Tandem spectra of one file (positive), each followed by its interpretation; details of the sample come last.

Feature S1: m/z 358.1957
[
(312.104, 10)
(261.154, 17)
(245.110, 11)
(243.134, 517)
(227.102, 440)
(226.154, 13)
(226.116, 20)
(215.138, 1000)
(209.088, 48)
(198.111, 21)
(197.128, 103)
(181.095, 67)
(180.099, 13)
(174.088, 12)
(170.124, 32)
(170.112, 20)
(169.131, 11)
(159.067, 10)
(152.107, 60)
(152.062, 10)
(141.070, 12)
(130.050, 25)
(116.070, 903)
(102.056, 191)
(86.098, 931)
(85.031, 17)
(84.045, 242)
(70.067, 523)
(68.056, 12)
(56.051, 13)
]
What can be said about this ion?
[M+H]+ of C16H27N3O6; a weak lead is Ile-Glu-Pro, CCC(C)C(N)C(=O)NC(CCC(=O)O)C(=O)N1CCCC1C(=O)O or something close to it. Likely class: Carboxylic acids and derivatives. Retention time: 173 s.
Chance of each structure for C16H27N3O6 [M+H]+: Glu-Leu-Pro, CC(C)CC(NC(=O)C(N)CCC(=O)O)C(=O)N1CCCC1C(=O)O, p=0.09; Ile-Glu-Pro, CCC(C)C(N)C(=O)NC(CCC(=O)O)C(=O)N1CCCC1C(=O)O, p=0.05; Leu-Glu-Pro, CC(C)CC(N)C(=O)NC(CCC(=O)O)C(=O)N1CCCC1C(=O)O, p=0.04; Glu-Ile-Pro, CCC(C)C(NC(=O)C(N)CCC(=O)O)C(=O)N1CCCC1C(=O)O, p=0.03; other, p=0.79
Peak formulas, by exact mass: 84.045 C4H6NO+; 102.056 C4H8NO2+; 116.070 C5H10NO2+; 152.107 C9H14NO+; 197.128 C10H17N2O2+; 215.138 C10H19N2O3+; 227.102 C10H15N2O4+; 243.134 C11H19N2O4+

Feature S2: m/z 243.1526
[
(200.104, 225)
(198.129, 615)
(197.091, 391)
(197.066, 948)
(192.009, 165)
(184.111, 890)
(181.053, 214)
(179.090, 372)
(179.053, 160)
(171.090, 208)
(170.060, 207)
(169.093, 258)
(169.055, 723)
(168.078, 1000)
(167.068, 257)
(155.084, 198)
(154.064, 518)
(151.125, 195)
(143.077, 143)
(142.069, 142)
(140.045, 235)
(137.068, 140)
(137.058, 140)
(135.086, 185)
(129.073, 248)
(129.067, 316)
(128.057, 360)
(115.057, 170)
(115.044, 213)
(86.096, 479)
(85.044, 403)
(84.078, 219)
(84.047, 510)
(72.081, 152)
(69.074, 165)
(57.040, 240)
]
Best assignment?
Low-mass fragments fit 86.096 C5H12N+, 72.081 C4H10N+. Possible markers: 86.096 (leucine or isoleucine immonium). Retention time: 174 s.

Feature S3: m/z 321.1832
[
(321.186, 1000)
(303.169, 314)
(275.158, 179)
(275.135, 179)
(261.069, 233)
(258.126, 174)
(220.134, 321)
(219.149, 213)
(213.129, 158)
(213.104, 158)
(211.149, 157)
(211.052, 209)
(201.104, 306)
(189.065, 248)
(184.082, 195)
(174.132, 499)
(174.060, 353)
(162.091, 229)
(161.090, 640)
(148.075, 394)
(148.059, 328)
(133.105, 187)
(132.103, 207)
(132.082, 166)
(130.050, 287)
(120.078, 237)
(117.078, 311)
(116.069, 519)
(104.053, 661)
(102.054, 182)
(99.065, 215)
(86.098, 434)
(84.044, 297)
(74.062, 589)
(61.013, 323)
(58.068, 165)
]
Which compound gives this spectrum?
Best ion formula, uncertain: C13H26N3O6+. The selected precursor is its M+1 isotope peak. Retention time: 174 s.

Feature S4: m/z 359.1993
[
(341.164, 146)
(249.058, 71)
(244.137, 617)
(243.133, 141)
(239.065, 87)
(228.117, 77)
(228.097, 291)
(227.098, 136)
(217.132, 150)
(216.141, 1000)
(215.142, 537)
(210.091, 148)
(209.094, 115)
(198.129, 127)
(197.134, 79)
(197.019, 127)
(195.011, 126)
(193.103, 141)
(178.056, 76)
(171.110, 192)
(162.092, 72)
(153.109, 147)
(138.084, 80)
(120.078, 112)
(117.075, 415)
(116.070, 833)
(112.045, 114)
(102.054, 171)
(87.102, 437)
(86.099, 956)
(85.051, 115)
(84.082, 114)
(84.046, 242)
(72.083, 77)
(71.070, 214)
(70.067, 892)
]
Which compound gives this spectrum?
Ion formula C16H28N3O6+; adduct and structure open. The selected precursor is its M+1 isotope peak. Retention time: 174 s.

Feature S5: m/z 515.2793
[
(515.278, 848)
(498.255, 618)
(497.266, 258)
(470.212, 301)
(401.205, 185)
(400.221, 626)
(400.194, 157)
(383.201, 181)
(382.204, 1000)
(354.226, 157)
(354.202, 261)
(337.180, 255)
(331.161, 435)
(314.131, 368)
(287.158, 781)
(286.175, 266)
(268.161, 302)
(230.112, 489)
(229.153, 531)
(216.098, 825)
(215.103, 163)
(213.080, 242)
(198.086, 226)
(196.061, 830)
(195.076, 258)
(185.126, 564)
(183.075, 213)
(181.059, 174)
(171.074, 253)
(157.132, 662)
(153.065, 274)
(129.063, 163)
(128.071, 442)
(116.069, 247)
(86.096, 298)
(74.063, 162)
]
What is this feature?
Mass differences fit NH3 to 498.255. Low-mass fragments fit 86.096 C5H12N+. Possible markers: 86.096 (leucine or isoleucine immonium). Retention time: 174 s.

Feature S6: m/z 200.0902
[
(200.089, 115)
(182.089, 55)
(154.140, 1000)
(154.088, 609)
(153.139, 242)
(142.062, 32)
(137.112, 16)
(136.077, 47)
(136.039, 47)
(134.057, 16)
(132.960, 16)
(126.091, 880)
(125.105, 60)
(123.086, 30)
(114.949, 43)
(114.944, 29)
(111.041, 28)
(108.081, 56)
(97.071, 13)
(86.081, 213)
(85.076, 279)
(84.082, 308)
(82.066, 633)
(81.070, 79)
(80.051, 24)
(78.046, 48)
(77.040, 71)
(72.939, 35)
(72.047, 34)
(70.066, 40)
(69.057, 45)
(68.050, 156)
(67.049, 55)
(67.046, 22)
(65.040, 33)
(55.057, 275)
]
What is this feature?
Mass differences fit C2H2O3 to 126.091. Low-mass fragments fit 108.081 C7H10N+, 81.070 C6H9+. Retention time: 175 s.

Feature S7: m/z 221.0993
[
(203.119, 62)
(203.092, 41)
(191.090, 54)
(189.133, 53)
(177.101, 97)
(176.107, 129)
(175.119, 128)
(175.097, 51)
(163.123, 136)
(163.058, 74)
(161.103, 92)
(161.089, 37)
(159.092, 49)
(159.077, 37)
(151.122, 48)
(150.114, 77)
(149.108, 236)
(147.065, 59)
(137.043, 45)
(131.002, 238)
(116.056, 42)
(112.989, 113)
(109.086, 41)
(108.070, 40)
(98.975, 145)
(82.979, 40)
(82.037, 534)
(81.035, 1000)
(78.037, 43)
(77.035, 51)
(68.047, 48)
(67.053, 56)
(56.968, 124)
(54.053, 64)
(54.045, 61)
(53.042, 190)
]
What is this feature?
Best ion formula, uncertain: C12H14NO3+. The selected precursor is its M+1 isotope peak. Retention time: 175 s.

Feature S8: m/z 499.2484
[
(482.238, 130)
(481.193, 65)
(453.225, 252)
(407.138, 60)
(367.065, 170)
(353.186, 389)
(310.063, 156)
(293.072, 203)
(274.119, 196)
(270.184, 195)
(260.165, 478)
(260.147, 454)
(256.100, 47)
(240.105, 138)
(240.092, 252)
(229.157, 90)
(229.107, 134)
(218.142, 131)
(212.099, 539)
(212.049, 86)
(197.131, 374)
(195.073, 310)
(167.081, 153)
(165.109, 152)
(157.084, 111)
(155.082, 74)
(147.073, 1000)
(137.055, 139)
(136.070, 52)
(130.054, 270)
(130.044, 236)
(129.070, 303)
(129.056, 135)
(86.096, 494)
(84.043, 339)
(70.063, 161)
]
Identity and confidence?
Low-mass fragments fit 129.070 C10H9+, 129.056 C6H9O3+, 86.096 C5H12N+. Possible markers: 86.096 (leucine or isoleucine immonium). Retention time: 175 s.

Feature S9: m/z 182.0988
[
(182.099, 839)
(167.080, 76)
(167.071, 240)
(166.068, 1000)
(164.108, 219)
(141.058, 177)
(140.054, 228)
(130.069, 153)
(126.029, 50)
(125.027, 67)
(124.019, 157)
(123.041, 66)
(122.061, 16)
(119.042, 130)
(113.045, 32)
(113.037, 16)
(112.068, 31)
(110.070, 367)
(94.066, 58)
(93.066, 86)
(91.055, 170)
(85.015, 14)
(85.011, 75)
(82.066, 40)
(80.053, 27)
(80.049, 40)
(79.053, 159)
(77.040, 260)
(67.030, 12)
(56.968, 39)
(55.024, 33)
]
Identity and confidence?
Ion C10H16NS+, likely [M+H]+ of C10H15NS; structure open. Retention time: 176 s.

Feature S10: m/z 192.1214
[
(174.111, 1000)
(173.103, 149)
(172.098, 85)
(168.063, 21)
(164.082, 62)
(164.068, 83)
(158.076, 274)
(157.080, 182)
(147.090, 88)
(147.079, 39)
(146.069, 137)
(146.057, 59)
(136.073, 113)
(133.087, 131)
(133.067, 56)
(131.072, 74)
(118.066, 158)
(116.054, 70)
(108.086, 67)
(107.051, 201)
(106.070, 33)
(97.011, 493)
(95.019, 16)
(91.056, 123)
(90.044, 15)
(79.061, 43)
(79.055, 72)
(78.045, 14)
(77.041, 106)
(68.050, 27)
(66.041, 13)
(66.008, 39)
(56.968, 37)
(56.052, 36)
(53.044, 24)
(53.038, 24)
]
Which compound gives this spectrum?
Mass differences fit H2O to 174.111. Retention time: 176 s.

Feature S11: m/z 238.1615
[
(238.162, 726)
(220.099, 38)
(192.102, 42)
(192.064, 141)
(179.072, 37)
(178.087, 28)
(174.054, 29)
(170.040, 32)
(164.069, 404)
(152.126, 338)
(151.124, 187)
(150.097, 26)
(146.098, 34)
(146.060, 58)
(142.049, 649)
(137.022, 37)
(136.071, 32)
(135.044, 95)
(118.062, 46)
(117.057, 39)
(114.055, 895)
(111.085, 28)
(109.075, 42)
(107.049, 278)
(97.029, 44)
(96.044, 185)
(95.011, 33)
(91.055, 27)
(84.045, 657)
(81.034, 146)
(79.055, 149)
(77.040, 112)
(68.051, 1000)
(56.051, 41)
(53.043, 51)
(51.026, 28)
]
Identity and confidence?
Low-mass fragments fit 79.055 C6H7+, 77.040 C6H5+. Retention time: 176 s.

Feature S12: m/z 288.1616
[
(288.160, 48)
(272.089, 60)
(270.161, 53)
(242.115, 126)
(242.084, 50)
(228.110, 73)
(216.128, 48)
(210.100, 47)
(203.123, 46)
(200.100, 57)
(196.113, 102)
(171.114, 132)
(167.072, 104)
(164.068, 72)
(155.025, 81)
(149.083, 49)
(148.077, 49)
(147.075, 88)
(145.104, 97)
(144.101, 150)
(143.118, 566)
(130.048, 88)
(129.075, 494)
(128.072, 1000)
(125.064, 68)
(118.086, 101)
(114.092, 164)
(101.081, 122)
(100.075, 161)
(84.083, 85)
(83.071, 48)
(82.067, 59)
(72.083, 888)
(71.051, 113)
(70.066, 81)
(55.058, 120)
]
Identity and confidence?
Low-mass fragments fit 118.086 C5H12NO2+, 101.081 C3H9N4+, 70.066 C4H8N+. Retention time: 176 s.

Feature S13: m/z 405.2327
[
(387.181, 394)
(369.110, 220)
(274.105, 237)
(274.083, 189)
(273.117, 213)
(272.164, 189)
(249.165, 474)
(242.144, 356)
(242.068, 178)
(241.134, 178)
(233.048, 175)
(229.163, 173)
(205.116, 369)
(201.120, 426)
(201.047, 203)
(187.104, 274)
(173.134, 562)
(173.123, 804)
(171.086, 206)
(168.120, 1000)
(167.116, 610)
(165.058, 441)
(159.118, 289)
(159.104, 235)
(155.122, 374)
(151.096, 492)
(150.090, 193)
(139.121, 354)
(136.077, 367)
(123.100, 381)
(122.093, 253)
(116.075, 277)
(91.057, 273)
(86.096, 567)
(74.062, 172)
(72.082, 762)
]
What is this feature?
Low-mass fragments fit 173.134 C13H17+, 136.077 C8H10NO+, 86.096 C5H12N+, 72.082 C4H10N+. Possible markers: 136.077 (tyrosine immonium), 86.096 (leucine or isoleucine immonium). Retention time: 176 s.

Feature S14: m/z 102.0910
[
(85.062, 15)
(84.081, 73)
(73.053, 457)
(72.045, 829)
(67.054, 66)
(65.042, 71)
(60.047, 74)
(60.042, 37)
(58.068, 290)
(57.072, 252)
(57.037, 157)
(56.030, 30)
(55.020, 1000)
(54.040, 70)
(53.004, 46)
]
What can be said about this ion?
Best ion formula, uncertain: C5H12NO+. The call may need more than this one scan. Some main peaks are unassigned, so the spectrum may be mixed. Retention time: 177 s.

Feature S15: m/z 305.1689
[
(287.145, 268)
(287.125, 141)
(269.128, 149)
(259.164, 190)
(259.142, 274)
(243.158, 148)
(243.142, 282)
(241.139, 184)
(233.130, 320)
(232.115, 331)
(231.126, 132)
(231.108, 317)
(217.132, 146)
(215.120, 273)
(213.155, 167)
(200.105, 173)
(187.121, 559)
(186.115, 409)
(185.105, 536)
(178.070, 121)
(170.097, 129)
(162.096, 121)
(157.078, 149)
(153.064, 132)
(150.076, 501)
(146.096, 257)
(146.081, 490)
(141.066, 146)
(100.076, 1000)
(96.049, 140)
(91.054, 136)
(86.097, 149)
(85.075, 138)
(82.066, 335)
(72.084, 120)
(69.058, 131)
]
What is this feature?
Mass differences fit CH2O2 to 259.164. Formula candidates: C13H25N2O6+ 0.71. If right, neutral C13H24N2O6, [M+H]+. Under C13H25N2O6+: main product ions: 259.164 C12H23N2O4+, 241.139 C8H21N2O6+, 233.130 C13H17N2O2+, 170.097 C12H12N+, 150.076 C5H12NO4+, 146.096 C10H12N+, 146.081 C6H12NO3+, 141.066 C6H9N2O2+, 100.076 C5H10NO+, 91.054 C7H7+, 86.097 C5H12N+, 85.075 C4H9N2+, 82.066 C5H8N+. Retention time: 177 s.

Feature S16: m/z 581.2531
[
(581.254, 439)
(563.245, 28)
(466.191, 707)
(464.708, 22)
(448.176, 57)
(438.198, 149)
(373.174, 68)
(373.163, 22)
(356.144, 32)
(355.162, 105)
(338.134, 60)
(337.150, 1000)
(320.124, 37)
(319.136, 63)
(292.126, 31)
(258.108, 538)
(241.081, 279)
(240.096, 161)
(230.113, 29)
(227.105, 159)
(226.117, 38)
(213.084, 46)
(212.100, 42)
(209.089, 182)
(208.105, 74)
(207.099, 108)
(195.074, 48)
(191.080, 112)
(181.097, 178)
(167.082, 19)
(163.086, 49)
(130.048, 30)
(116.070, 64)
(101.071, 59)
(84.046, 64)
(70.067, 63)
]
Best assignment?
Ion C25H37N6O10+, likely [M+H]+ of C25H36N6O10; structure open. Retention time: 177 s.
Peak formulas, by exact mass: 101.071 C4H9N2O+; 116.070 C5H10NO2+; 163.086 C9H11N2O+; 181.097 C9H13N2O2+; 208.105 C5H14N5O4+; 209.089 C5H13N4O5+; 213.084 C4H13N4O6+; 227.105 C11H11N6+; 241.081 C10H13N2O5+; 258.108 C10H16N3O5+; 338.134 C15H20N3O6+; 438.198 C19H28N5O7+; 466.191 C20H28N5O8+; 581.254 precursor

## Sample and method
Source given for the study: vinegar
Mass spectrometer: Agilent 5977B,  TripleTOF5600
Material: commercial vinegar
Dataset: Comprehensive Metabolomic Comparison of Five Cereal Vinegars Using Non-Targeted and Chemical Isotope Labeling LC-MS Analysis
